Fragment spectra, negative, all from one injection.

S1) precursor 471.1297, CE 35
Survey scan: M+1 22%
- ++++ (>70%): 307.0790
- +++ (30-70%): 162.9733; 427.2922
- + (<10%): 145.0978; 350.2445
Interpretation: Ion formula C24H23O10-; adduct and structure open. This scan alone may not settle the call. Much of the strong signal is not assigned to this ion. RT 3354 s.

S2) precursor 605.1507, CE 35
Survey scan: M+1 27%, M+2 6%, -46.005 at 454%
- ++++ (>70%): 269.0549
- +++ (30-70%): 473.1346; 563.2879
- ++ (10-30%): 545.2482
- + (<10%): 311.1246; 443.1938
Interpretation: Ion formula probably C28H29O15-. This scan alone may not settle the call. Much of the strong signal is not assigned to this ion. RT 3357 s.

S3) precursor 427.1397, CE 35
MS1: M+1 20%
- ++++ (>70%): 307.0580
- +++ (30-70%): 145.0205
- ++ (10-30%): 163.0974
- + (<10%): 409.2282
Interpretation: Ion formula C23H23O8-; adduct and structure open. This scan alone may not settle the call. Much of the strong signal is not assigned to this ion. RT 3362 s.

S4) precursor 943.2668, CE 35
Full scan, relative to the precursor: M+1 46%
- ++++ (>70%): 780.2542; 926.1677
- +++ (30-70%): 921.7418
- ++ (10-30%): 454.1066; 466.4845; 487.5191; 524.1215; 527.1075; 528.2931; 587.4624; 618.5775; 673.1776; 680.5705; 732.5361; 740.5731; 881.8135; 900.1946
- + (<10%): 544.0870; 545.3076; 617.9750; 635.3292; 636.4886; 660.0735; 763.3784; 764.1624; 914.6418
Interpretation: Ion formula probably C48H47O20-. This scan alone may not settle the call. Much of the strong signal is not assigned to this ion. RT 3367 s.

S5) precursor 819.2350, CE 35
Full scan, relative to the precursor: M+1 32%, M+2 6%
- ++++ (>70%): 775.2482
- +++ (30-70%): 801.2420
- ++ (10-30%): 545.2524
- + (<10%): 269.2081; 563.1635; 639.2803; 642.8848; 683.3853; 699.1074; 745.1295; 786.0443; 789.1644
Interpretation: Ion formula probably C38H43O20-. RT 3368 s.
Fragment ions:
- 545.2524 = C33H37O7-
- 563.1635 = C23H31O16-
- 775.2482 = C37H43O18-

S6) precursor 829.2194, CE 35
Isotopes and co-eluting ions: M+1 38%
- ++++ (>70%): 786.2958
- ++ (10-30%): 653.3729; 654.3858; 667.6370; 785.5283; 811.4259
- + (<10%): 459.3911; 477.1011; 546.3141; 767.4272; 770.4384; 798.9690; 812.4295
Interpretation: Ion formula probably C39H41O20-. Much of the strong signal is not assigned to this ion. RT 3378 s.

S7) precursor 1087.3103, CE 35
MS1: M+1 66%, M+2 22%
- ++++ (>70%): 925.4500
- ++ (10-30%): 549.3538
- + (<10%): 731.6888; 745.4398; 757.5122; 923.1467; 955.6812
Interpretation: Ion formula probably C54H55O24-. This scan alone may not settle the call. Much of the strong signal is not assigned to this ion. RT 3382 s.

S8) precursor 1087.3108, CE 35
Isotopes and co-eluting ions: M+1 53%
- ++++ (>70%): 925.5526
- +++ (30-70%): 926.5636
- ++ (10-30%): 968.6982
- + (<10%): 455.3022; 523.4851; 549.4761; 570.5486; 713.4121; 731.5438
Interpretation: Ion formula probably C54H55O24-. This scan alone may not settle the call. Much of the strong signal is not assigned to this ion. RT 3386 s.

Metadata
Listed for the study as a whole: Petroselinum crispum, blank sample
MS platform: LTQ-FT (Thermo Fisher Scientific)
Sample metadata: treatment: greenhouse grown; tissue: shoot; cultivar: Paramount; organism: Petroselinum crispum
Title: LC-MS analysis of parsley
